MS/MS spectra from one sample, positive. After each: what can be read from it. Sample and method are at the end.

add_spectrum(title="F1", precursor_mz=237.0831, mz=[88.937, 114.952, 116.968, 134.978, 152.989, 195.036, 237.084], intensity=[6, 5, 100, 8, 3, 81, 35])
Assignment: Likely calcium adduct ion: CaC8H21O3S+. Observed at 4.4 min.

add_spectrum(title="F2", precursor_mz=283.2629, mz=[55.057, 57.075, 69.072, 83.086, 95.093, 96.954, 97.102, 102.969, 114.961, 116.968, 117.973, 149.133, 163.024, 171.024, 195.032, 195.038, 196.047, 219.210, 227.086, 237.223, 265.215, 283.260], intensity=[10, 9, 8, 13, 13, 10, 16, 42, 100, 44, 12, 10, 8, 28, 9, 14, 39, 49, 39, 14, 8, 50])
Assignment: Neutral losses: C2H6O to 237.223. By mass alone: 97.102 C7H13+, 83.086 C6H11+. Observed at 4.4 min.

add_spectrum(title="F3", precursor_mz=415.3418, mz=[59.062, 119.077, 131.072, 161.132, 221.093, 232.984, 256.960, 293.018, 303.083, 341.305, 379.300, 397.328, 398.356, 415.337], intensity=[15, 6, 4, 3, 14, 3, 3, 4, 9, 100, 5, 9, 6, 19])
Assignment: Best ion formula, uncertain: C24H47O5+. Observed at 4.4 min.

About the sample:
Organism or sample type: Mus musculus
Treatment: control diet
Strain: BKS (C57BLKS/J)
Material: sciatic nerve
Time: 36 weeks of age
Genotype: wild type
Method: QTOF positive mode
Dataset: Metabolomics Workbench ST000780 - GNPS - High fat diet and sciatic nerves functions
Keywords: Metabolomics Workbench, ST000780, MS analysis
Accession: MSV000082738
